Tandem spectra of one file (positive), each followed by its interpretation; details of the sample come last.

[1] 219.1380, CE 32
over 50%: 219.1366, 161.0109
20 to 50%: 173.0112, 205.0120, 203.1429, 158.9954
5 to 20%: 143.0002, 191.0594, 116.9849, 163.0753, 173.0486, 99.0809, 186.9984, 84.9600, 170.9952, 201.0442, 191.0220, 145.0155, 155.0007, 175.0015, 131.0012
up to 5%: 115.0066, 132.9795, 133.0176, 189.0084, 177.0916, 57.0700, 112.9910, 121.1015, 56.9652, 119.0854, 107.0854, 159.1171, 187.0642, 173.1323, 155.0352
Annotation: By mass alone: 173.1323 C13H17+, 159.1171 C12H15+, 121.1015 C9H13+, 119.0854 C9H11+, 107.0854 C8H11+, 99.0809 C6H11O+, 57.0700 C4H9+. Formula: undetermined. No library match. The spectrum may be mixed. Retention 13.9 min.

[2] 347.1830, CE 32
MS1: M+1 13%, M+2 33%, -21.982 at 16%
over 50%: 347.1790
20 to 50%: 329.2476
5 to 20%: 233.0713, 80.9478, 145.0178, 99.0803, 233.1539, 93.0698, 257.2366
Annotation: By mass alone: 99.0803 C6H11O+, 93.0698 C7H9+. Formula: undetermined. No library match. Retention 14.0 min.

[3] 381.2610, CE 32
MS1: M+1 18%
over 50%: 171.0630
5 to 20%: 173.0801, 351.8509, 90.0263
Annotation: Likely formula C20H38O5 ([M+Na]+, ion C20H38NaO5+). This scan alone may not settle the call. Estimated probability 0.78. Retention 13.9 min.
Fragment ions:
- 173.0801 = C8H13O4+
- 171.0630 = C6H12NaO4+

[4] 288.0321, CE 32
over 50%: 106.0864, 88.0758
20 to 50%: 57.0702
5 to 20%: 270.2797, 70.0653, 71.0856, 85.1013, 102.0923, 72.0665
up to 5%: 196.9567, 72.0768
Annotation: By mass alone: 85.1013 C6H13+, 71.0856 C5H11+, 70.0653 C4H8N+, 57.0702 C4H9+. Commonly read as 70.0653 (proline immonium), though other structures fit. Formula: undetermined. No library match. The spectrum may be mixed. Retention 13.9 min.

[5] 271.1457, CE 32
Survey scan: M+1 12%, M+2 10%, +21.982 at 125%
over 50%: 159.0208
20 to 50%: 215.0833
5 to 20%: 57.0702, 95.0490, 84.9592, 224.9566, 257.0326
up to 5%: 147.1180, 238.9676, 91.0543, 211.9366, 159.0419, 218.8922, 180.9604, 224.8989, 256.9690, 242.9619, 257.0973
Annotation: Likely formula C14H23O3P ([M+H]+, ion C14H24O3P+). Class: Benzene and substituted derivatives. Estimated probability 0.86. Retention 13.9 min.
Fragment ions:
- 215.0833 = C10H16O3P+ loss of C4H8
- 159.0208 = C6H8O3P+
- 91.0543 = C7H7+
- 57.0702 = C4H9+
Candidates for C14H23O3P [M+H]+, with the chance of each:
- 36% (2,4-ditert-butylphenyl) dihydrogen phosphite, CC(C)(C)c1ccc(OP(O)O)c(C(C)(C)C)c1
- 64% not listed

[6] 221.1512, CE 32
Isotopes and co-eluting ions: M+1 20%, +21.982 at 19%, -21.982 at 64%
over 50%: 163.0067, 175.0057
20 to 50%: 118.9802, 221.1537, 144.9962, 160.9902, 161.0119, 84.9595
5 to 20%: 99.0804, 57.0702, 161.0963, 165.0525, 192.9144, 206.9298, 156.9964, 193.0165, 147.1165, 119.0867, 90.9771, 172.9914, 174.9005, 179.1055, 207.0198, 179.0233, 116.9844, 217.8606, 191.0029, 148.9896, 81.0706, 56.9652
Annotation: Tentative composition C12H22NaO2+. This spectrum alone may not be enough to confirm it. Much of the strong signal is not assigned to this ion. Retention 13.9 min.

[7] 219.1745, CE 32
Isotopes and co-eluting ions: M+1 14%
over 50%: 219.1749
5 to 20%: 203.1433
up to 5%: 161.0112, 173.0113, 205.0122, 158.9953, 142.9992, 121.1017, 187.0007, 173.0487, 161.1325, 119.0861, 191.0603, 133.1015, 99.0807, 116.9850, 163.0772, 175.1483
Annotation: Likely formula C15H22O ([M+H]+, ion C15H23O+). Estimated probability 0.85. Retention 14.0 min.
Fragment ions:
- 219.1749 = C15H23O+ (precursor)
- 203.1433 = C14H19O+ loss of CH4
- 161.1325 = C12H17+ loss of C3H6O
- 133.1015 = C10H13+ loss of C5H10O
- 121.1017 = C9H13+ loss of C6H10O
- 119.0861 = C9H11+
- 99.0807 = C6H11O+

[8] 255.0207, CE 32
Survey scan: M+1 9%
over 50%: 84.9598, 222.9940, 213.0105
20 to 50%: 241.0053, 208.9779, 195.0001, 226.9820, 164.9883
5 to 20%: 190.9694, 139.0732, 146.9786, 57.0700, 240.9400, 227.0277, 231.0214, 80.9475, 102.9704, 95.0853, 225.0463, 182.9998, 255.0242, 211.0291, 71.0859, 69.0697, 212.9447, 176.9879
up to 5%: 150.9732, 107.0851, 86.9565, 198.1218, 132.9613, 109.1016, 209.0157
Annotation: Probably not a sample metabolite as such: calcium adduct ion, CaC6H15O6S+. Estimated probability 0.57. Retention 13.9 min.

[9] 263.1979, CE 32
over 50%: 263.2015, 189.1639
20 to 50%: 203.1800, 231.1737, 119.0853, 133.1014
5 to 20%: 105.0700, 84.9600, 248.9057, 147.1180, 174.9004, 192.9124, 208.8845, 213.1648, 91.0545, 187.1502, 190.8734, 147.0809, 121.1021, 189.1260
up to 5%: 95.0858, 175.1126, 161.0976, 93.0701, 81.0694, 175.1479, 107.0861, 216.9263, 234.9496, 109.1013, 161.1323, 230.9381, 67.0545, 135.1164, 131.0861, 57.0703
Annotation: Tentative composition C17H27O2+. Estimated probability 0.78. The spectrum may be mixed. Retention 13.9 min.
Fragment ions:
- 263.2015 = C17H27O2+ (precursor)
- 231.1737 = C16H23O+ loss of CH4O
- 213.1648 = C16H21+ loss of CH6O2
- 203.1800 = C15H23+ loss of C2H4O2
- 189.1639 = C14H21+ loss of C3H6O2
- 175.1479 = C13H19+ loss of C4H8O2
- 175.1126 = C12H15O+ loss of C5H12O
- 161.1323 = C12H17+
- 147.0809 = C10H11O+
- 135.1164 = C10H15+
- 133.1014 = C10H13+
- 131.0861 = C10H11+
- 121.1021 = C9H13+
- 119.0853 = C9H11+
- 109.1013 = C8H13+
- 107.0861 = C8H11+
- 105.0700 = C8H9+
- 95.0858 = C7H11+
- 93.0701 = C7H9+
- 91.0545 = C7H7+
- 81.0694 = C6H9+
- 67.0545 = C5H7+
- 57.0703 = C4H9+

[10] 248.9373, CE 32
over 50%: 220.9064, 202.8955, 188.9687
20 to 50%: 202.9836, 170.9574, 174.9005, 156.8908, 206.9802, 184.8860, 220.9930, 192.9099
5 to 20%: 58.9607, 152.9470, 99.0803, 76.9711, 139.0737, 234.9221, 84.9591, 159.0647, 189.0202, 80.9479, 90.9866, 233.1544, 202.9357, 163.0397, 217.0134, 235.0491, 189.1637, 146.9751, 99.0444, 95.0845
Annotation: Reads as inorganic or metal-containing ion. Estimated probability 0.80. The spectrum may be mixed. Retention 13.9 min.

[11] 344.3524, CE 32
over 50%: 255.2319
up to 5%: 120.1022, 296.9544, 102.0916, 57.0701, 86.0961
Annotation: Ranked ion formulas (unconfirmed): C21H46NO2+ (40% of fragment height). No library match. The spectrum may be mixed. Retention 13.9 min.

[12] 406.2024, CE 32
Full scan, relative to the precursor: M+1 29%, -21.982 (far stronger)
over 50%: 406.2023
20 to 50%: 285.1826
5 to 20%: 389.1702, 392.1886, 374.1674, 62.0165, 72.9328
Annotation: Tentative composition C20H33NNaO4S+. This ion alone may not settle the call. Retention 13.9 min.

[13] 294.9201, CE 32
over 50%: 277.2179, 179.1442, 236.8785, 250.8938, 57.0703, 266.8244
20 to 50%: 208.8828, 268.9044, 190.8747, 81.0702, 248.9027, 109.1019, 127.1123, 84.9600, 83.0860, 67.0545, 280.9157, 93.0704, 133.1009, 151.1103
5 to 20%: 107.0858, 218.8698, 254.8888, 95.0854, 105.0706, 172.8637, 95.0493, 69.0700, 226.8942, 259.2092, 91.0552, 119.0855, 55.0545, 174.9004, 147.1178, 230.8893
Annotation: Reads as inorganic or metal-containing ion. This scan alone may not settle the call. Estimated probability 0.78. The spectrum may be mixed. Retention 14.0 min.

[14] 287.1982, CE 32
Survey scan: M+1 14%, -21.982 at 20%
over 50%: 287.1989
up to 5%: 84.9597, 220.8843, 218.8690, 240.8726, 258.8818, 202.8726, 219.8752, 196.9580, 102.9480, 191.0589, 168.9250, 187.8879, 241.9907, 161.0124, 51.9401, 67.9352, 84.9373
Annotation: Reads as inorganic or metal-containing ion. Estimated probability 0.80. Retention 14.0 min.

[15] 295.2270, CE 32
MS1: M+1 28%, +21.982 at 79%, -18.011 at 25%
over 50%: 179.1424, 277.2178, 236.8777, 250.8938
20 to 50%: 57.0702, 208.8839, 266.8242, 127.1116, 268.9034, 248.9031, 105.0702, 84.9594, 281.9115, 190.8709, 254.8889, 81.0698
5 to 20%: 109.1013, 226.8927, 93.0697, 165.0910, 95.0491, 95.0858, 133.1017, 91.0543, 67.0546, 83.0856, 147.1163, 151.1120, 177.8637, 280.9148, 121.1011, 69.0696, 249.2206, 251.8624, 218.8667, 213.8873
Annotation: Losses from the precursor: H2O to 277.2178, CH2O2 to 249.2206. By mass alone: 151.1120 C10H15O+, 133.1017 C10H13+, 127.1116 C8H15O+, 121.1011 C9H13+, 109.1013 C8H13+, 105.0702 C8H9+, 95.0858 C7H11+, 95.0491 C6H7O+, 93.0697 C7H9+, 91.0543 C7H7+, 83.0856 C6H11+, 81.0698 C6H9+, 69.0696 C5H9+, 67.0546 C5H7+, 57.0702 C4H9+. Commonly read as 91.0543 (benzyl or tropylium), though other structures fit. Formula: undetermined. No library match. Retention 14.0 min.

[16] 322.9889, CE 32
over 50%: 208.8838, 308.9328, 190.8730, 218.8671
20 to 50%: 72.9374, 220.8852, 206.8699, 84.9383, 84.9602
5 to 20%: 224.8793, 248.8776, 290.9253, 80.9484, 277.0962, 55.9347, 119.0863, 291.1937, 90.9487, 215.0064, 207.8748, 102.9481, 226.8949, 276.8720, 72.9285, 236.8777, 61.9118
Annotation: Reads as inorganic or metal-containing ion. Estimated probability 0.80. The spectrum may be mixed. Retention 14.0 min.

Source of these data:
Organism: Homo sapiens
Instrument: Thermo Q Exactive HF-X Orbitrap
Preparation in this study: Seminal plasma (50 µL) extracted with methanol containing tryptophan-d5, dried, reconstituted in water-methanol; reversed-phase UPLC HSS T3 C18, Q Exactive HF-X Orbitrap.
Clinical group: low semen quality
Birth outcome: Not-live birth
Material: seminal plasma
Run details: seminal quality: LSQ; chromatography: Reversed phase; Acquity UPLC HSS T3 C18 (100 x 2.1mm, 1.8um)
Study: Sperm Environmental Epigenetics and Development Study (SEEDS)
